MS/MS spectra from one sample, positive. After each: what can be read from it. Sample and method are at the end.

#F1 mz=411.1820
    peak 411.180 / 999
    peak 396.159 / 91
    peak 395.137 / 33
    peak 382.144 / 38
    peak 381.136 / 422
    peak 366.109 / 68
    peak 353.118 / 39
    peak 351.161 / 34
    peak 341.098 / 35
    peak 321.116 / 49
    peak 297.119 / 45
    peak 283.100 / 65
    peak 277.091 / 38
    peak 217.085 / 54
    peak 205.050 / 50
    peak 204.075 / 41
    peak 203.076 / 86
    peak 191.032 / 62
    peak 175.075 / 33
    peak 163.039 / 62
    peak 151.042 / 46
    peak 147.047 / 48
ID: Ion formula probably C24H27O6+. Confidence 0.55. It comes off at 3.9 min.
Peak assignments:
  163.039 = C9H7O3+
  175.075 = C11H11O2+
  191.032 = C10H7O4+
  205.050 = C11H9O4+
  217.085 = C13H13O3+
  321.116 = C20H17O4+ loss of C4H10O2
  341.098 = C19H17O6+ loss of C5H10
  351.161 = C22H23O4+ loss of C2H4O2
  381.136 = C22H21O6+ loss of C2H6
  411.180 = C24H27O6+ precursor

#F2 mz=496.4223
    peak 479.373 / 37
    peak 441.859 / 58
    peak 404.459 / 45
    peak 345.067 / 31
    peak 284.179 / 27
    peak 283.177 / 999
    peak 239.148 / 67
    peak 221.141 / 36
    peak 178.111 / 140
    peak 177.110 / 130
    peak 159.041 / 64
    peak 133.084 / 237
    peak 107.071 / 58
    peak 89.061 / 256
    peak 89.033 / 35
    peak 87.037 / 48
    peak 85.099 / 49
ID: Ion C26H58NO7+, likely [M+NH4]+ of C26H54O7; structure open. Confidence 0.87. It comes off at 4.6 min.
Peak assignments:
  85.099 = C6H13+
  107.071 = C4H11O3+
  239.148 = C10H23O6+
  283.177 = C12H27O7+
Chance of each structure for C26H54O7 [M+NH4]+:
  3,6,9,12,15,18-Hexaoxadotriacontan-1-ol, CCCCCCCCCCCCCCOCCOCCOCCOCCOCCOCCO (0.30)
  CCCCCCCCCCCCC(C)OCCOCCOCCOCCOCCOCCO (in silico) (0.07)
  not listed (0.63)

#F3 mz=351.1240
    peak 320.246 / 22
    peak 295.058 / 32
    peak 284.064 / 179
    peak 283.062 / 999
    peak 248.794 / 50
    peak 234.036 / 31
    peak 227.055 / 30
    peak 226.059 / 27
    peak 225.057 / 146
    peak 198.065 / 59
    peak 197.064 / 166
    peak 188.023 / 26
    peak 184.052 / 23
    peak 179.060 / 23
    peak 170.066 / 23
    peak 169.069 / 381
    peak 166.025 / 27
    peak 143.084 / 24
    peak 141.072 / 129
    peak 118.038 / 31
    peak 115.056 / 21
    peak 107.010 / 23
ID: Ion C21H19O5+, likely [M+H]+ of C21H18O5; structure open. Confidence 0.82. It comes off at 3.9 min.
Peak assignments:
  225.057 = C14H9O3+
  283.062 = C16H11O5+ loss of C5H8
Chance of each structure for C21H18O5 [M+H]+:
  Maximaisoflavone B, CC(C)=CCOc1ccc2c(=O)c(-c3ccc4c(c3)OCO4)coc2c1 (0.24)
  CC(C)=CCOc1ccc(-c2coc3c4c(ccc3c2=O)OCO4)cc1 (0.19)
  CC(C)=CCOc1ccc2c(c1)OC(=Cc1ccc3c(c1)OCO3)C2=O (0.10)
  CC(C)=CCOc1ccc2cc(-c3ccc4c(c3)OCO4)c(=O)oc2c1 (0.07)
  not listed (0.40)

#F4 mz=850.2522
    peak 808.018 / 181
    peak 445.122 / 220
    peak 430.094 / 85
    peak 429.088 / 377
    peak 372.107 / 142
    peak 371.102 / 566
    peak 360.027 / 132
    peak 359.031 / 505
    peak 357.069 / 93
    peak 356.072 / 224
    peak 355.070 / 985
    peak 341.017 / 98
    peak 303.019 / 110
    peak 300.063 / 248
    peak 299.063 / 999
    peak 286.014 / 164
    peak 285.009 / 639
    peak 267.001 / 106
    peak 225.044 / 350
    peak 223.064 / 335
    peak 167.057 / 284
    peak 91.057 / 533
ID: Likely siloxane background ion. Confidence 0.95. It comes off at 6.1 min.

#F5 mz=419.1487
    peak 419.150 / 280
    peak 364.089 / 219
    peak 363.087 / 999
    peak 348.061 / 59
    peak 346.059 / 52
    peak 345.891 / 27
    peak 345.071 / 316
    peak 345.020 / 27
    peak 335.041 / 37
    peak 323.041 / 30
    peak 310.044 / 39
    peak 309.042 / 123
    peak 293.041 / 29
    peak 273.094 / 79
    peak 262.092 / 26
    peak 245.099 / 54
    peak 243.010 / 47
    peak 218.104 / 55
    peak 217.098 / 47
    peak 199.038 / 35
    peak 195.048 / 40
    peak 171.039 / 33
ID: Ion C25H23O6+, likely [M+H]+ of C25H22O6; structure open. Confidence 0.80. It comes off at 4.6 min.
Peak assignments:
  245.099 = C18H13O+
  273.094 = C19H13O2+
  309.042 = C17H9O6+
  363.087 = C21H15O6+ loss of C4H8
  419.150 = C25H23O6+ precursor

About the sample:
Mass spectrometer: Maxis II HD Bruker q-TOF
Preparation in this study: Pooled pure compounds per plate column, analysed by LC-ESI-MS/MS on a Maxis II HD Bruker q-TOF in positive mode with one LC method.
Study design: A spectral library of natural product standards from the NIH NGC collection, analysed by untargeted LC-MS/MS in positive ionization mode. Each run is a pooled well of pure compounds from a 96-well plate, so there are no experimental groups to compare.
Run type: standard
Material: (3aR,6R,7aR)-6-methyl-3-methylidene-6-(4-oxopentyl)-3a,4,7,7a-tetrahydro-1-benzofuran-2,5-dione
Project: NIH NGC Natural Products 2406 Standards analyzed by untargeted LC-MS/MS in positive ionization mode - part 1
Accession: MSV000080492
